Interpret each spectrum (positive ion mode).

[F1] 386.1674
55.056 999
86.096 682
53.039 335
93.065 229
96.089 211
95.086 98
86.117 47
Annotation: Fragments with one fitting formula: 95.086 C7H11+, 86.096 C5H12N+, 53.039 C4H5+. RT 92 s.

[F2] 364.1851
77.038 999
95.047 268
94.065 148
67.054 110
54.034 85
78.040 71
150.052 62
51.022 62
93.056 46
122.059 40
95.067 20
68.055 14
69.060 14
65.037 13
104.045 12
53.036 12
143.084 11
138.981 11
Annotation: Fragments with one fitting formula: 54.034 C3H4N+. Tentative formulas, best first: C18H26N3O5+, score 0.21. RT 92 s.

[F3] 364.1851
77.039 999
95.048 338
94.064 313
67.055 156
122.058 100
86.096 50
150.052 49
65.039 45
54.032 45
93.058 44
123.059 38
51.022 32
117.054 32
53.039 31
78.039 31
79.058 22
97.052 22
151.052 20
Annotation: Fragments with one fitting formula: 86.096 C5H12N+, 77.039 C6H5+, 67.055 C5H7+. Tentative formulas, best first: C18H26N3O5+, score 0.17. RT 93 s.

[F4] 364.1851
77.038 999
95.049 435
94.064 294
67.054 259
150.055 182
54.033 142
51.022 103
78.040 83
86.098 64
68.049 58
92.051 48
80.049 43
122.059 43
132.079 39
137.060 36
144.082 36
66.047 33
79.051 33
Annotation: Fragments with one fitting formula: 68.049 C4H6N+, 54.033 C3H4N+. Tentative formulas, best first: C18H26N3O5+, score 0.17. RT 93 s.

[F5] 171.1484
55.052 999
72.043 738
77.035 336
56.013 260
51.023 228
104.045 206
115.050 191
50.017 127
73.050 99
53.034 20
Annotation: Ion formula probably C9H19N2O+. RT 95 s.
Fragment ions: m/z 72.043 C3H6NO+ | m/z 56.013 C2H2NO+ | m/z 55.052 C4H7+ | m/z 51.023 C4H3+
Candidates for C9H18N2O [M+H]+, with the chance of each: 16% 3-Cyclohexyl-1,1-dimethylurea, CN(C)C(=O)NC1CCCCC1 | 84% something else

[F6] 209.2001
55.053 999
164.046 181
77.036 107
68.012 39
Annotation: Ion formula probably C13H25N2+. RT 96 s.
Fragment ions: m/z 55.053 C4H7+

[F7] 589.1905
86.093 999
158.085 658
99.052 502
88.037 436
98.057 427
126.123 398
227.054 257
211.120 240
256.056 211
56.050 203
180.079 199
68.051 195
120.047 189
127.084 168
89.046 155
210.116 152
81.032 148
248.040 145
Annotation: Fragments with one fitting formula: 68.051 C4H6N+, 56.050 C3H6N+. RT 97 s.

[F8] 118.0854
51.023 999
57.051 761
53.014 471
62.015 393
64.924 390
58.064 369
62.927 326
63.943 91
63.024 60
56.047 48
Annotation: Composition C5H12NO2+; not identified further. Much of the strong signal is not assigned to this ion. RT 98 s.

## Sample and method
Organism: Antarctic bacteria
Acquired on: Agilent QTOF
Preparation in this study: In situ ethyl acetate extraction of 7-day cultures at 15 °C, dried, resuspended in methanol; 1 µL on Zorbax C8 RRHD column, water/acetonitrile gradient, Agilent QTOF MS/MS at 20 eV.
This injection: medium: ISP4
Project: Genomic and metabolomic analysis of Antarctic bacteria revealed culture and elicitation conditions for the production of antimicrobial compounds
Keywords: Metabolome, Antarctic, Bacteria
Repository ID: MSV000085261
